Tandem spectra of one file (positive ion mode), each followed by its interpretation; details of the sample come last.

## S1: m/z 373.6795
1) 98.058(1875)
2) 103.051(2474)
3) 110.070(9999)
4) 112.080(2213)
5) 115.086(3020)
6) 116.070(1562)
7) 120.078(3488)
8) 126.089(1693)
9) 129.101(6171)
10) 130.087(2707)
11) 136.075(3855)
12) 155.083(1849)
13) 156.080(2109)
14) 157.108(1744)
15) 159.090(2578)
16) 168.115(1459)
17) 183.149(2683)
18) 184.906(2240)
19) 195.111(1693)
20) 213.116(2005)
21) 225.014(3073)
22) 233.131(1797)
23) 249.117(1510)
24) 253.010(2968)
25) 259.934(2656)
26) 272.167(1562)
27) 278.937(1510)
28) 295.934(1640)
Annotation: By mass alone: 116.070 C5H10NO2+, 115.086 C5H11N2O+. Retention 222 s.

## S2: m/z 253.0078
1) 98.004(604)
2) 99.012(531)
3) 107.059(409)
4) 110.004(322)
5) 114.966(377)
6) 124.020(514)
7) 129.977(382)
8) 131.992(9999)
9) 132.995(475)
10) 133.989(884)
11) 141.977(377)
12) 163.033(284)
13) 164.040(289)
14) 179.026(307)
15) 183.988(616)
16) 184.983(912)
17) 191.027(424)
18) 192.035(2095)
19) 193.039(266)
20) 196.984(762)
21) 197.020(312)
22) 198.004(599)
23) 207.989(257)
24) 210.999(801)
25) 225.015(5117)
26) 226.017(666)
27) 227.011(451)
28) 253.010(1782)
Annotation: Ranked ion formulas (unconfirmed): C10H9N2O2S2+, score 0.24. Retention 224 s.

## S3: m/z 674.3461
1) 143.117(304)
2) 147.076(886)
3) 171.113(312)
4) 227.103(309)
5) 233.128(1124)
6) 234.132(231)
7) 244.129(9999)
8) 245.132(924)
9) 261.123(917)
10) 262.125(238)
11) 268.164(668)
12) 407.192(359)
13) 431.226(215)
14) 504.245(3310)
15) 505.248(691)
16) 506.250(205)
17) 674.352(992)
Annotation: Tentatively CC(N)C(=O)NC(C(=O)N1CCCC1C(=O)NC(Cc1ccc(O)cc1)C(=O)N1CCCC1C(=O)NC(CCC(N)=O)C(=O)O)C(C)C or a related isomer (C32H47N7O9, [M+H]+). (p = 0.51). Retention 225 s.
Peak assignments: 674.352: C32H48N7O9+ (precursor); 147.076: C5H11N2O3+
Candidates for C32H47N7O9 [M+H]+, with the chance of each: CC(N)C(=O)NC(C(=O)N1CCCC1C(=O)NC(Cc1ccc(O)cc1)C(=O)N1CCCC1C(=O)NC(CCC(N)=O)C(=O)O)C(C)C, p=0.51; something else, p=0.49

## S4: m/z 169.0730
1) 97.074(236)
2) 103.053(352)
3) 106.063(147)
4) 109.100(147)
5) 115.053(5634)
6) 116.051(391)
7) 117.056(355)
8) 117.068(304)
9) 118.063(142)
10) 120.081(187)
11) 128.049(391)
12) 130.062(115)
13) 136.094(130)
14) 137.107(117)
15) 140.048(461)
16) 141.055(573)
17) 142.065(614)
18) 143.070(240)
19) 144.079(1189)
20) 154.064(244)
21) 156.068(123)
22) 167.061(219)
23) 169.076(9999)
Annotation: Tentatively Norharman, c1ccc2c(c1)[nH]c1cnccc12 (C11H8N2, [M+H]+). Likely class: Indoles and derivatives. (p = 0.54). Retention 226 s.
Peak assignments: 169.076: C11H9N2+ (precursor); 142.065: C10H8N+ loss of HCN; 140.048: C10H6N+ loss of CH3N; 128.049: C9H6N+ loss of C2H3N; 115.053: C9H7+ loss of C2H2N2; 103.053: C8H7+ loss of C3H2N2
Candidates for C11H8N2 [M+H]+, with the chance of each: Norharman, c1ccc2c(c1)[nH]c1cnccc12, p=0.54; 5-Carboline, c1ccc2c(c1)[nH]c1ccncc12, p=0.05; something else, p=0.41

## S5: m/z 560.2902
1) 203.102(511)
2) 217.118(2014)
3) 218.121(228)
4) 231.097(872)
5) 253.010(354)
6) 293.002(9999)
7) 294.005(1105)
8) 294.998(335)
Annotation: Composition C24H42N5O10+; not identified further. Likely class: Polypeptides. This scan alone may not settle the call. (p = 0.98). Retention 228 s.
Peak assignments: 203.102: C8H15N2O4+

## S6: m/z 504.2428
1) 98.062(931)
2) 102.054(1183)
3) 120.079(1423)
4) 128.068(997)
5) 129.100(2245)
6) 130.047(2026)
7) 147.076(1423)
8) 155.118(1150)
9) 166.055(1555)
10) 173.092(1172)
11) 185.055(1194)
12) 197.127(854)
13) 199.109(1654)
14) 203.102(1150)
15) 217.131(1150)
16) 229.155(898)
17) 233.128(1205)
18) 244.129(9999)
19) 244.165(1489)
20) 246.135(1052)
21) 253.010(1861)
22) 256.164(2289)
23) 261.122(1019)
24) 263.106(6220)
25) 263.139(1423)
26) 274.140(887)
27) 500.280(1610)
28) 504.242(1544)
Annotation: Likely formula C24H33N5O7 ([M+H]+, ion C24H34N5O7+). This scan alone may not settle the call. (p = 0.92). Retention 229 s.
Peak assignments: 504.242: C24H34N5O7+ (precursor); 263.106: C18H15O2+; 256.164: C12H22N3O3+; 246.135: C12H16N5O+; 217.131: C13H17N2O+; 203.102: C8H15N2O4+; 197.127: C10H17N2O2+; 185.055: C7H9N2O4+; 173.092: C7H13N2O3+; 155.118: C8H15N2O+; 147.076: C5H11N2O3+; 120.079: C8H10N+; 102.054: C4H8NO2+
Candidates for C24H33N5O7 [M+H]+, with the chance of each: NC(=O)CCC(NC(=O)C1CCCN1C(=O)C(Cc1ccc(O)cc1)NC(=O)C1CCCN1)C(=O)O (in silico), p=0.19; something else, p=0.81

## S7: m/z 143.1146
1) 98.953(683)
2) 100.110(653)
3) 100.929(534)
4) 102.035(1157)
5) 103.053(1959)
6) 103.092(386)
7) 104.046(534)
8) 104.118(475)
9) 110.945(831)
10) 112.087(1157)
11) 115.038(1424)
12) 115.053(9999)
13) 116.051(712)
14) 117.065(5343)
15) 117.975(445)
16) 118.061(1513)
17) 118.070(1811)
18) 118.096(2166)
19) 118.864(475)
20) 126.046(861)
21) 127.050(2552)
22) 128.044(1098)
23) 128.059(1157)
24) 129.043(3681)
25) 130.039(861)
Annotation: By mass alone: 100.110 C6H14N+. Retention 230 s.

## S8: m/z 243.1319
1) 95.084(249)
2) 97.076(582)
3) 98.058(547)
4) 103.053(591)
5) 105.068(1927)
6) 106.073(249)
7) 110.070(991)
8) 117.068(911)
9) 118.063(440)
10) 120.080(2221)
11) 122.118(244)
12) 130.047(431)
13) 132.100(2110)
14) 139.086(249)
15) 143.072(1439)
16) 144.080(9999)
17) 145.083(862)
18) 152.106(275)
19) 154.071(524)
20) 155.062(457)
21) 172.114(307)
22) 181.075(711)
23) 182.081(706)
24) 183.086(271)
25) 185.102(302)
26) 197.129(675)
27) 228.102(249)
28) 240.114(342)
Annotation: Likely formula C11H18N2O4 ([M+H]+, ion C11H19N2O4+). This scan alone may not settle the call. (p = 0.78). Retention 231 s.
Peak assignments: 182.081: C9H12NO3+ loss of C2H7NO; 144.080: C10H10N+ loss of CH9NO4; 132.100: C6H14NO2+; 130.047: C5H8NO3+; 120.080: C8H10N+; 118.063: C8H8N+; 117.068: C9H9+; 105.068: C8H9+; 103.053: C8H7+; 98.058: C5H8NO+; 97.076: C5H9N2+
Candidates for C11H18N2O4 [M+H]+, with the chance of each: Pyroglutamylleucine, CC(C)CC(NC(=O)C1CCC(=O)N1)C(=O)O, p=0.09; CC(C)CC1NC(=O)C(CCC(=O)O)NC1=O, p=0.04; something else, p=0.87

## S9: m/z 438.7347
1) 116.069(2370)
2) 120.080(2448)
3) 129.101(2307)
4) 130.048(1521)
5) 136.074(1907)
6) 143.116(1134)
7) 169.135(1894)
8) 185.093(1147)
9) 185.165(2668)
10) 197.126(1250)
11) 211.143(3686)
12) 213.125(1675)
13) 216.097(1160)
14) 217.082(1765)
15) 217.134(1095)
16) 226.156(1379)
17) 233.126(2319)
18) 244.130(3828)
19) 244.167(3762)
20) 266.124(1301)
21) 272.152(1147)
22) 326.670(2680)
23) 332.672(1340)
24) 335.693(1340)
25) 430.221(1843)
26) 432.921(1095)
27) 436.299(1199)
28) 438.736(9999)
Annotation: By mass alone: 116.069 C5H10NO2+. Retention 235 s.

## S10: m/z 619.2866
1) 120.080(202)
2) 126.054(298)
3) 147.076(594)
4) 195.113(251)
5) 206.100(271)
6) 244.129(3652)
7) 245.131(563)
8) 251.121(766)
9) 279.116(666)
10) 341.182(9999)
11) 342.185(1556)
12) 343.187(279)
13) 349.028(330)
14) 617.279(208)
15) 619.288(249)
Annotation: Likely formula C29H42N6O7S ([M+H]+, ion C29H43N6O7S+). Likely class: Polypeptides. This scan alone may not settle the call. (p = 0.91). Retention 237 s.
Peak assignments: 619.288: C29H43N6O7S+ (precursor); 147.076: C5H11N2O3+
Candidates for C29H42N6O7S [M+H]+, with the chance of each: CSCCC(N)C(=O)NC(Cc1ccccc1)C(=O)N1CCCC1C(=O)N1CCCC1C(=O)NC(CCC(N)=O)C(=O)O (in silico), p=0.20; something else, p=0.80

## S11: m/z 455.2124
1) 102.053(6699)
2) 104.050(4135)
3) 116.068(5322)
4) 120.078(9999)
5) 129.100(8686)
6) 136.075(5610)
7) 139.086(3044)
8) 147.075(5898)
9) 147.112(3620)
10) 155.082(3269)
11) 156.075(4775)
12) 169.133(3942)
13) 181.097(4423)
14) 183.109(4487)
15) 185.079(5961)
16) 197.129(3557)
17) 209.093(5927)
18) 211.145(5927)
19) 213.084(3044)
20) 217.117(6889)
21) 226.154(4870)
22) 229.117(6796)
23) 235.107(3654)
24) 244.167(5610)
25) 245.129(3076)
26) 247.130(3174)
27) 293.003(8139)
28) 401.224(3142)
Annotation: Best ion formula, uncertain: C20H31N4O8+. This scan alone may not settle the call. (p = 0.85). Retention 239 s.
Peak assignments: 247.130: C15H19O3+; 244.167: C16H22NO+; 229.117: C10H17N2O4+; 217.117: C9H17N2O4+; 213.084: C9H13N2O4+; 211.145: C16H19+; 209.093: C15H13O+; 183.109: C4H15N4O4+; 169.133: C9H17N2O+; 156.075: C6H10N3O2+; 155.082: C12H11+; 147.112: C6H15N2O2+; 147.075: C5H11N2O3+; 139.086: C7H11N2O+; 136.075: C8H10NO+; 129.100: C6H13N2O+; 120.078: C8H10N+; 104.050: C7H6N+; 102.053: C4H8NO2+

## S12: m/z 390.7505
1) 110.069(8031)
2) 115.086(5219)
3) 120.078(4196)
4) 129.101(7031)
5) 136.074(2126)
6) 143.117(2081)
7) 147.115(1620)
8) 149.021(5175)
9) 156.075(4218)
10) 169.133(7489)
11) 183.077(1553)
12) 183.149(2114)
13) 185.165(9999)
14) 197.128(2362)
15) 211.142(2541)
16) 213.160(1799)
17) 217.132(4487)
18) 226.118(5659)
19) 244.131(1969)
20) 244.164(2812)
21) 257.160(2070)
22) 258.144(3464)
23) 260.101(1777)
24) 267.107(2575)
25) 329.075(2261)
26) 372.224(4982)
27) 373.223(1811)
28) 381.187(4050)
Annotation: By mass alone: 115.086 C5H11N2O+. Retention 239 s.

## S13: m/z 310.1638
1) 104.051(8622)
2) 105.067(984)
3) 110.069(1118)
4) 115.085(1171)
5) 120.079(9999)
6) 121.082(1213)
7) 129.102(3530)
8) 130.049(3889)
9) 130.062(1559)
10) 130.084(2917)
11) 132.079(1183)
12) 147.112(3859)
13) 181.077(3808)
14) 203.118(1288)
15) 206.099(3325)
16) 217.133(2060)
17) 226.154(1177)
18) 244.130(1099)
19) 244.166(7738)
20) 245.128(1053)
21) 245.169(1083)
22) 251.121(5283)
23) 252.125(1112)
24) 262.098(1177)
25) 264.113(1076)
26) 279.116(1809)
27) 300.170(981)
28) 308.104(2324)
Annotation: By mass alone: 115.085 C5H11N2O+. Retention 243 s.

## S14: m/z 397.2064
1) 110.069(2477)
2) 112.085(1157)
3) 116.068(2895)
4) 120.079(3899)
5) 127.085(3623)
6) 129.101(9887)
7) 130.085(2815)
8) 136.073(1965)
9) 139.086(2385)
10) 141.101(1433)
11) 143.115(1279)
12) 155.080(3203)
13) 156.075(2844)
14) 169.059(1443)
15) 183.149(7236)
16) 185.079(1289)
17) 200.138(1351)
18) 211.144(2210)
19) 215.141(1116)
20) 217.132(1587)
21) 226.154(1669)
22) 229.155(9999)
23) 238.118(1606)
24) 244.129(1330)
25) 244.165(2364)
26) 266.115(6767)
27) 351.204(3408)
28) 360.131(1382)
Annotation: Likely formula C18H28N4O6 ([M+H]+, ion C18H29N4O6+). (p = 0.71). Retention 247 s.
Peak assignments: 266.115: C17H16NO2+; 226.154: C11H20N3O2+; 217.132: C13H17N2O+; 215.141: C15H19O+; 211.144: C11H19N2O2+; 200.138: C9H18N3O2+; 183.149: C10H19N2O+; 169.059: C7H9N2O3+; 156.075: C6H10N3O2+; 155.080: C7H11N2O2+; 143.115: C7H15N2O+; 141.101: C7H13N2O+; 139.086: C7H11N2O+; 130.085: C6H12NO2+; 129.101: C6H13N2O+; 127.085: C6H11N2O+; 120.079: C8H10N+; 116.068: C5H10NO2+; 112.085: C5H10N3+; 110.069: C5H8N3+

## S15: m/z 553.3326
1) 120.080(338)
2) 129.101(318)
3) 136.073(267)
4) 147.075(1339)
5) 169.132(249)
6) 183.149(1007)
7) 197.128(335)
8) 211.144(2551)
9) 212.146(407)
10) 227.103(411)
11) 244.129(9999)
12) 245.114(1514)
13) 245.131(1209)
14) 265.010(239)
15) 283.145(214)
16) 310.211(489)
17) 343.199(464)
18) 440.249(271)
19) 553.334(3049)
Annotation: Tentatively CC(C)CC(N)C(=O)N1CCCC1C(=O)NC(C(=O)N1CCCC1C(=O)NC(CCC(N)=O)C(=O)O)C(C)C or a related isomer (C26H44N6O7, [M+H]+). (p = 0.53). Retention 248 s.
Peak assignments: 553.334: C26H45N6O7+ (precursor); 183.149: C10H19N2O+; 147.075: C5H11N2O3+
Candidates for C26H44N6O7 [M+H]+, with the chance of each: CC(C)CC(N)C(=O)N1CCCC1C(=O)NC(C(=O)N1CCCC1C(=O)NC(CCC(N)=O)C(=O)O)C(C)C, p=0.53; CCC(C)C(N)C(=O)N1CCCC1C(=O)NC(C(=O)N1CCCC1C(=O)NC(CCC(N)=O)C(=O)O)C(C)C (in silico), p=0.07; something else, p=0.40

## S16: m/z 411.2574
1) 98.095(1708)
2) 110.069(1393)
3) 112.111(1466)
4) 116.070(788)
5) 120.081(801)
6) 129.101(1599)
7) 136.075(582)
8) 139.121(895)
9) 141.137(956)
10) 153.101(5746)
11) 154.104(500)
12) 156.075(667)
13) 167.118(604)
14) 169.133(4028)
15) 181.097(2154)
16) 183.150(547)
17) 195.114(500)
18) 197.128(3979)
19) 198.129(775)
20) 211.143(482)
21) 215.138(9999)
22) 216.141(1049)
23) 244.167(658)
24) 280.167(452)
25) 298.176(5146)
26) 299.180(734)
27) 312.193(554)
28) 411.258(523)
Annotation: Likely formula C20H34N4O5 ([M+H]+, ion C20H35N4O5+). (p = 0.84). Retention 255 s.
Peak assignments: 411.258: C20H35N4O5+ (precursor); 280.167: C19H22NO+; 244.167: C16H22NO+; 215.138: C10H19N2O3+; 211.143: C11H19N2O2+; 195.114: C15H15+; 181.097: C9H13N2O2+; 169.133: C9H17N2O+; 167.118: C9H15N2O+; 156.075: C6H10N3O2+; 153.101: C8H13N2O+; 141.137: C8H17N2+; 139.121: C8H15N2+; 136.075: C8H10NO+; 129.101: C6H13N2O+; 120.081: C8H10N+; 116.070: C5H10NO2+; 112.111: C7H14N+; 110.069: C5H8N3+; 98.095: C6H12N+

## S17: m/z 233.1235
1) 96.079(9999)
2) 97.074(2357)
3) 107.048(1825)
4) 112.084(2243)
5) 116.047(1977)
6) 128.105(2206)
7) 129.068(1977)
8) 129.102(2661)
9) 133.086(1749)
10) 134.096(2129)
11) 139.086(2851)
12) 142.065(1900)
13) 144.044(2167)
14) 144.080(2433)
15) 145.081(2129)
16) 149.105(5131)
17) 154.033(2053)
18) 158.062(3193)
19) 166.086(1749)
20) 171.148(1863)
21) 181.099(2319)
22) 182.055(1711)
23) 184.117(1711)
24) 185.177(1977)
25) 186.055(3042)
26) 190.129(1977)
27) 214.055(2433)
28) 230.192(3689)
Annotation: Tentatively Cyclo(proline-leucine), CC(C)CC1NC(=O)C2CCCN2C1=O or a related isomer (C11H18N2O2, [M+Na]+). Another ion of the same compound would help confirm this. (p = 0.51). Retention 257 s.
Peak assignments: 166.086: C9H12NO2+ loss of C2H6NNa; 144.080: C10H10N+ loss of CH8NNaO2; 142.065: C10H8N+ loss of CH10NNaO2; 139.086: C7H11N2O+ loss of C4H7NaO; 134.096: C9H12N+ loss of C2H6NNaO2; 129.102: C6H13N2O+; 128.105: C7H14NO+; 107.048: C7H7O+

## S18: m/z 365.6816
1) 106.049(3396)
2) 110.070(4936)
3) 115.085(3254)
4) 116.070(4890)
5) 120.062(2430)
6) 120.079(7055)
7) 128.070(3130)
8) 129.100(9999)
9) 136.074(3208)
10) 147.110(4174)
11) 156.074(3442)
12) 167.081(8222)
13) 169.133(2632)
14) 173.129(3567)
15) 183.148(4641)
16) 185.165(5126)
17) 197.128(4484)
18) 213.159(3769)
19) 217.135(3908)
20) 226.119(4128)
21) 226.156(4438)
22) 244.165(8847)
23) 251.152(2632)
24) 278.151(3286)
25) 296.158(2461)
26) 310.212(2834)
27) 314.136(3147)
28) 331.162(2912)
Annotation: By mass alone: 147.110 C6H15N2O2+, 116.070 C5H10NO2+, 115.085 C5H11N2O+, 106.049 C3H8NO3+. Retention 258 s.

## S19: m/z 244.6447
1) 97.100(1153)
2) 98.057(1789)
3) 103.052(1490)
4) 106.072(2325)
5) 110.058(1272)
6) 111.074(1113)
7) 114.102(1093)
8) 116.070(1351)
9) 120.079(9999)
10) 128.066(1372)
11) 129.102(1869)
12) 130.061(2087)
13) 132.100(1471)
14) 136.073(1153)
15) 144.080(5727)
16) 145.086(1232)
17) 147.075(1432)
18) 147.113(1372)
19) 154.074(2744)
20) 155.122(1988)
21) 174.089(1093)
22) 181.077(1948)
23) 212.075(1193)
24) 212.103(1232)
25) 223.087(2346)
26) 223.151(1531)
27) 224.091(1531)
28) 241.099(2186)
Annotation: Unknown. Retention 259 s.

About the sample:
Species: Xenorhabdus
Instrument: impact
Preparation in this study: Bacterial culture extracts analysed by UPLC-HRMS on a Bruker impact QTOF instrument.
Dataset: Xenorhabdus Photorhabdus GoetheUni
MassIVE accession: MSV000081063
